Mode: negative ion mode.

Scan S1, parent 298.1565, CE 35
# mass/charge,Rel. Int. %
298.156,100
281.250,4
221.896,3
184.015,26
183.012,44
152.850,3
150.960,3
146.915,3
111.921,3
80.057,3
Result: Ion C16H25O3S-, likely [M-H]- of C16H26O3S; structure open. Likely class: Benzene and substituted derivatives. The selected precursor is its M+1 isotope peak. Estimated probability 0.93. Observed at 600 s.

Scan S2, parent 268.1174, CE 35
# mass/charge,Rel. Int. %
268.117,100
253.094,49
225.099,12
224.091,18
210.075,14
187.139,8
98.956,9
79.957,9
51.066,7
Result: The ion is C16H15N2O2-. The selected precursor is its M+1 isotope peak. Observed at 595 s.

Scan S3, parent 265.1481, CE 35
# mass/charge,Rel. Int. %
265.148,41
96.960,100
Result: [M-H]- of C12H26O4S; probably Dodecyl sulfate, CCCCCCCCCCCCOS(=O)(=O)O or a near isomer. Likely class: Organic sulfuric acids and derivatives. Estimated probability 0.80. Observed at 600 s.
Ranked candidates for C12H26O4S [M-H]-: Dodecyl sulfate, CCCCCCCCCCCCOS(=O)(=O)O 80%; not listed 20%
Peak assignments: 265.148 precursor; 96.960 HO4S- (C12H24 lost)

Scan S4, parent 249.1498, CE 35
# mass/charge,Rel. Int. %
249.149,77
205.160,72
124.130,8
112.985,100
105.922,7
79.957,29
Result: Tentative composition C15H21O3-. Observed at 591 s.

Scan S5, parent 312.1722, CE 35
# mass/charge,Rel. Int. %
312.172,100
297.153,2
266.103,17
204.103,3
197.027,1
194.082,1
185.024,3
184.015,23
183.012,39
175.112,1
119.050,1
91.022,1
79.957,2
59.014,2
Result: The ion is C17H27O3S-. The selected precursor is its M+1 isotope peak. Observed at 600 s.

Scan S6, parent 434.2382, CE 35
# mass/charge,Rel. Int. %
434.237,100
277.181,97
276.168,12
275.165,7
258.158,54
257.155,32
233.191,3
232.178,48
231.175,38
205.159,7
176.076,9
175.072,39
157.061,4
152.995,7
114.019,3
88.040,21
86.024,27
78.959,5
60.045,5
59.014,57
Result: Ion C23H33N2O6-, likely [M-H]- of C23H34N2O6; structure open. The selected precursor is its M+1 isotope peak. Estimated probability 0.77. Observed at 593 s.

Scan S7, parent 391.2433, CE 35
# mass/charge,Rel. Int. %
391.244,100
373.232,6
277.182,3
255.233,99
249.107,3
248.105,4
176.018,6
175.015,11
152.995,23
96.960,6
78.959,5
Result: Tentative composition C21H32N3O4-. The selected precursor is its M+1 isotope peak. Observed at 593 s.

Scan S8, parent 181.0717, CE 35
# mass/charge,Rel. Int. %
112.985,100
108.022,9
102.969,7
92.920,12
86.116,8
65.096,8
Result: Tentative composition C6H13O6-. A better scan would help confirm this. Much of the strong signal is not assigned to this ion. Observed at 599 s.

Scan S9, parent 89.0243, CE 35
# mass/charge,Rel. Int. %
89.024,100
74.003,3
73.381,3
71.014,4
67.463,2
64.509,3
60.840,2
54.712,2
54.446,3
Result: The ion is C3H5O3-. A better scan would help confirm this. Observed at 601 s.

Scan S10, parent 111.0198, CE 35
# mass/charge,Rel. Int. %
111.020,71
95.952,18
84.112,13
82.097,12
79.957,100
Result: Likely inorganic or metal-containing ion. Estimated probability 0.65. Observed at 602 s.

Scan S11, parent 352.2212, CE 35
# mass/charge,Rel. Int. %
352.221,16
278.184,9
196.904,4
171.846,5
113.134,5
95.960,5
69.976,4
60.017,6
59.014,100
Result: The ion is C20H31O5-. The selected precursor is its M+1 isotope peak. Estimated probability 0.95. Observed at 590 s.

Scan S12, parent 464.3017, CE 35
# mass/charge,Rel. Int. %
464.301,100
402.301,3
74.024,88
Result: [M-H]- of C26H43NO6; probably glycocholic acid, CC(CCC(=O)NCC(=O)O)C1CCC2C3C(O)CC4CC(O)CCC4(C)C3CC(O)C12C or a near isomer. Likely class: Steroids and steroid derivatives. Estimated probability 0.85. Observed at 591 s.
Ranked candidates for C26H43NO6 [M-H]-: glycohyocholic acid, CC(CCC(=O)NCC(=O)O)C1CCC2C3C(O)C(O)C4CC(O)CCC4(C)C3CCC12C 16%; glycocholic acid, CC(CCC(=O)NCC(=O)O)C1CCC2C3C(O)CC4CC(O)CCC4(C)C3CC(O)C12C 15%; CC(CCC(=O)NCC(=O)O)C1CCC2C3(O)CCC4CC(O)CCC4(C)C3CC(O)C12C 3%; not listed 66%
Peak assignments: 464.301 precursor; 74.024 C2H4NO2-

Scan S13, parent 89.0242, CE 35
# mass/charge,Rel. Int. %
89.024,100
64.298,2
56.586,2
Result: The ion is C3H5O3-. A better scan would help confirm this. Observed at 591 s.

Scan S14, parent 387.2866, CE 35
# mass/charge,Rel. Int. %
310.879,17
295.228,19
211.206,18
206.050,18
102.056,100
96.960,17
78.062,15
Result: Tentative composition C20H39N2O5-. Estimated probability 0.88. Observed at 597 s.
Ranked candidates for C19H38N2O3 [M+HCOO]-: Lauramidopropyl betaine, CCCCCCCCCCCC(=O)NCCC[N+](C)(C)CC(=O)[O-] 35%; not listed 65%
Peak assignments: 295.228 C18H31O3- (C2H8N2O2 lost); 211.206 C14H27O- (C6H12N2O4 lost); 102.056 C4H8NO2-

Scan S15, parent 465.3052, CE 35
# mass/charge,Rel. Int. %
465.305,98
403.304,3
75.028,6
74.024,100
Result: [M-H]- of C26H43NO6; probably glycocholic acid, CC(CCC(=O)NCC(=O)O)C1CCC2C3C(O)CC4CC(O)CCC4(C)C3CC(O)C12C or a near isomer. Likely class: Steroids and steroid derivatives. The selected precursor is its M+1 isotope peak. Estimated probability 0.79. Observed at 591 s.

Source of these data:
Organism: Homo sapiens
MS platform: Thermo Fusion Tribrid Orbitrap
Material: colon biopsy
Clinical group: non-IBD control
Treatment: none (non-IBD control)
Sample: chromatography: Reversed phase; ACQUITY UPLC CSH C18 (100 x 1 mm, 1.7 um); factor: Control; sample source: Biopsy
Data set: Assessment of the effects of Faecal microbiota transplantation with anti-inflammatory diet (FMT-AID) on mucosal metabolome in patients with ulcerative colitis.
